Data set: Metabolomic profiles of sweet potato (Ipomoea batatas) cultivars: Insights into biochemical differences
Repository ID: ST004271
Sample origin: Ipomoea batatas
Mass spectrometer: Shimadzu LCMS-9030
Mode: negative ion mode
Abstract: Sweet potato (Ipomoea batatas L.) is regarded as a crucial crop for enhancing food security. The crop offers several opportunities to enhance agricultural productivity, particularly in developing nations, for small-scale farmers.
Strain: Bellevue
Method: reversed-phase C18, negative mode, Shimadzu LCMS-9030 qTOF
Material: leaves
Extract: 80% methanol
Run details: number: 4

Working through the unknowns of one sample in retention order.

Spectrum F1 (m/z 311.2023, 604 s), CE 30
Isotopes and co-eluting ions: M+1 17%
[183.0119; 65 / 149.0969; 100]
C21H27O2-; most likely C21H28O2 as [M-H]-. No structure assigned. Likely class: Benzene and substituted derivatives. Estimated probability 0.78.
Assigned peaks: 149.0969 C10H13O- (C11H14O lost)
Possible structures for C21H28O2 [M-H]- (probability): 2-[(3,5-diethyl-2-hydroxyphenyl)methyl]-4,6-diethylphenol, CCc1cc(CC)c(O)c(Cc2cc(CC)cc(CC)c2O)c1 0.10 | Cc1cc(Cc2cc(C)c(C(C)C)cc2O)c(O)cc1C(C)C 0.07 | 2-tert-butyl-6-[(3-tert-butyl-2-hydroxyphenyl)methyl]phenol, CC(C)(C)c1cccc(Cc2cccc(C(C)(C)C)c2O)c1O 0.06 | 4-tert-butyl-2-[(5-tert-butyl-2-hydroxyphenyl)methyl]phenol, CC(C)(C)c1ccc(O)c(Cc2cc(C(C)(C)C)ccc2O)c1 0.06 | something else 0.71

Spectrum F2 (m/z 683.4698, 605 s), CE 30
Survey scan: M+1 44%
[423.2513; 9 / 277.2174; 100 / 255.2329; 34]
C38H68O8P-; most likely C38H69O8P as [M-H]-. No structure assigned. Likely class: Glycerophospholipids. Estimated probability 0.98.
Assigned peaks: 255.2329 C16H31O2- | 277.2174 C18H29O2- | 423.2513 C20H40O7P-
Possible structures for C38H69O8P [M-H]- (probability): CCCCCC=CCC=CCC=CCCCCC(=O)OC(COC(=O)CCCCCCCCCCCCCCC)COP(=O)(O)OC (in silico) 0.10 | CCC=CCC=CCC=CCCCCCCCC(=O)OCC(COP(=O)(O)OC)OC(=O)CCCCCCCCCCCCCCC (in silico) 0.07 | something else 0.83

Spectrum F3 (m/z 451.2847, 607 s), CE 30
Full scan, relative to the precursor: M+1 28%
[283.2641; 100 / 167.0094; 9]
[M-H]- of C22H45O7P; a weak lead is CCCCCCCCCCCCCCCCCC(=O)OCC(O)COP(=O)(O)OC or something close to it. Likely class: Glycerophospholipids. Estimated probability 0.55.
Assigned peaks: 283.2641 C18H35O2- (C4H9O5P lost)
Possible structures for C22H45O7P [M-H]- (probability): CCCCCCCCCCCCCCCCCC(=O)OCC(O)COP(=O)(O)OC 0.55 | CCCCCCCCCCCCCCCCCC(=O)OC(CO)COP(=O)(O)OC (in silico) 0.03 | something else 0.42

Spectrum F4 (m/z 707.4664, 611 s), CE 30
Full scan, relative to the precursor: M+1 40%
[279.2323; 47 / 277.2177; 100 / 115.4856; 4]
C40H68O8P-; most likely C40H69O8P as [M-H]-. No structure assigned. Likely class: Glycerophospholipids. Estimated probability 0.98.
Assigned peaks: 277.2177 C18H29O2- | 279.2323 C18H31O2-
Possible structures for C40H69O8P [M-H]- (probability): CCCCCC=CCC=CCC=CCCCCC(=O)OCC(COP(=O)(O)OC)OC(=O)CCCCCCCC=CCC=CCCCCC (in silico) 0.16 | something else 0.84

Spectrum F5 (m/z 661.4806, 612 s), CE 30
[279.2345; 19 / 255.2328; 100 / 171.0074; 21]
[M-H]- of C36H71O8P; probably CCCCCCCCCCCCCCCC(=O)OCC(COP(=O)(O)OC)OC(=O)CCCCCCCCCCCCCCC or a near isomer. Estimated probability 0.81. The spectrum may be mixed.
Assigned peaks: 255.2328 C16H31O2-
Possible structures for C36H71O8P [M-H]- (probability): CCCCCCCCCCCCCCCC(=O)OCC(COP(=O)(O)OC)OC(=O)CCCCCCCCCCCCCCC 0.27 | something else 0.73

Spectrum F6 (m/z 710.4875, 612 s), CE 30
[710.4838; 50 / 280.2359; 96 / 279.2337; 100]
[M-H]- of C40H71O8P; probably CCCCCC=CCC=CCCCCCCCC(=O)OCC(COP(=O)(O)OC)OC(=O)CCCCCCCC=CCC=CCCCCC or a near isomer. The selected precursor is its M+1 isotope peak. Estimated probability 0.75.

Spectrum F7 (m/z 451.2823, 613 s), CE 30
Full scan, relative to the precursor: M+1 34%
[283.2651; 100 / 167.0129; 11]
[M-H]- of C22H45O7P; a weak lead is CCCCCCCCCCCCCCCCCC(=O)OCC(O)COP(=O)(O)OC or something close to it. Estimated probability 0.55.
Assigned peaks: 283.2651 C18H35O2- (C4H9O5P lost)
Possible structures for C22H45O7P [M-H]- (probability): CCCCCCCCCCCCCCCCCC(=O)OCC(O)COP(=O)(O)OC 0.55 | CCCCCCCCCCCCCCCCCC(=O)OC(CO)COP(=O)(O)OC (in silico) 0.03 | something else 0.42

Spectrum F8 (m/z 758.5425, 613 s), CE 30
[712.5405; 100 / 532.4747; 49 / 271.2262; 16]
The ion is C41H76NO11-.

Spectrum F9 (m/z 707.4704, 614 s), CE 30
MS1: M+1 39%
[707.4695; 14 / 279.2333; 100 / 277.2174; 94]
C40H68O8P-; most likely C40H69O8P as [M-H]-. No structure assigned. Likely class: Glycerophospholipids. Estimated probability 0.99.
Assigned peaks: 277.2174 C18H29O2- | 279.2333 C18H31O2- | 707.4695 C40H68O8P- (precursor)
Possible structures for C40H69O8P [M-H]- (probability): CCCCCC=CCC=CCC=CCCCCC(=O)OCC(COP(=O)(O)OC)OC(=O)CCCCCCCC=CCC=CCCCCC (in silico) 0.16 | something else 0.84

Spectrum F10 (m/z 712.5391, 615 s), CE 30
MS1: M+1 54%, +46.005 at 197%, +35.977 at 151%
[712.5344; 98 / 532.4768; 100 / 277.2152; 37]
The ion is C40H74NO9-. This scan alone may not settle the call.

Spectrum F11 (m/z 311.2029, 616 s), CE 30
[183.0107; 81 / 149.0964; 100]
C21H27O2-; most likely C21H28O2 as [M-H]-. No structure assigned. Estimated probability 0.78.
Assigned peaks: 149.0964 C10H13O- (C11H14O lost)
Possible structures for C21H28O2 [M-H]- (probability): 2-[(3,5-diethyl-2-hydroxyphenyl)methyl]-4,6-diethylphenol, CCc1cc(CC)c(O)c(Cc2cc(CC)cc(CC)c2O)c1 0.10 | Cc1cc(Cc2cc(C)c(C(C)C)cc2O)c(O)cc1C(C)C 0.07 | 2-tert-butyl-6-[(3-tert-butyl-2-hydroxyphenyl)methyl]phenol, CC(C)(C)c1cccc(Cc2cccc(C(C)(C)C)c2O)c1O 0.06 | 4-tert-butyl-2-[(5-tert-butyl-2-hydroxyphenyl)methyl]phenol, CC(C)(C)c1ccc(O)c(Cc2cc(C(C)(C)C)ccc2O)c1 0.06 | something else 0.71

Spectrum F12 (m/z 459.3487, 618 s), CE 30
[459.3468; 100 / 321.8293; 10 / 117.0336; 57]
Ion formula probably C29H47O4-. This scan alone may not settle the call. Estimated probability 0.82.
Assigned peaks: 117.0336 C8H5O- | 459.3468 C29H47O4- (precursor)
Possible structures for C29H48O4 [M-H]- (probability): Eicosanyl caffeate, CCCCCCCCCCCCCCCCCCCCOC(=O)C=Cc1ccc(O)c(O)c1 0.25 | ethyl 3-[4-(2-octyldecoxy)phenyl]-3-oxopropanoate, CCCCCCCCC(CCCCCCCC)COc1ccc(C(=O)CC(=O)OCC)cc1 0.04 | something else 0.71

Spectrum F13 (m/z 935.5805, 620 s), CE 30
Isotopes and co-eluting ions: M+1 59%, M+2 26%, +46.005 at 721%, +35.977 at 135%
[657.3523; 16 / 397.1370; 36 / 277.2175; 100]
C48H89O13P2-; most likely C48H90O13P2 as [M-H]-. No structure assigned. Likely class: Glycerophospholipids. Estimated probability 0.71.
Assigned peaks: 277.2175 C18H29O2- | 657.3523 C30H59O11P2-
Possible structures for C48H90O13P2 [M-H]- (probability): CCC=CCC=CCC=CCCCCCCCC(=O)OCC(COP(=O)(O)OCC(O)COP(=O)(O)O)OC(=O)CCCCCCCCCCCCCCCCCCCCCCC 0.20 | something else 0.80

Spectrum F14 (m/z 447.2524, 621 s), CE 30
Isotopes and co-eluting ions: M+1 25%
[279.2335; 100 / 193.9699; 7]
[M-H]- of C22H41O7P; a weak lead is CCCCCC=CCC=CCCCCCCCC(=O)OCC(O)COP(=O)(O)OC or something close to it. Likely class: Glycerophospholipids. This scan alone may not settle the call. Estimated probability 0.51.
Assigned peaks: 279.2335 C18H31O2- (C4H9O5P lost)
Possible structures for C22H41O7P [M-H]- (probability): CCCCCC=CCC=CCCCCCCCC(=O)OCC(O)COP(=O)(O)OC 0.51 | CCCCCC=CCC=CCCCCCCCC(=O)OC(CO)COP(=O)(O)OC (in silico) 0.05 | something else 0.44

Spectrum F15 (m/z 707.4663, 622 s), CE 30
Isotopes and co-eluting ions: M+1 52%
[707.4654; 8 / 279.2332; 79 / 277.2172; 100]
[M+Na-2H]- of C38H71O8P; probably CCCCCC=CCC=CCCCCCCCC(=O)OC(COC(=O)CCCCCCCCCCCCCCC)COP(=O)(O)OC or a near isomer. Likely class: Glycerophospholipids. Another ion of the same compound would help confirm this. Estimated probability 0.87.
Assigned peaks: 277.2172 C18H29O2- | 279.2332 C18H31O2- | 707.4654 C38H69NaO8P- (precursor)
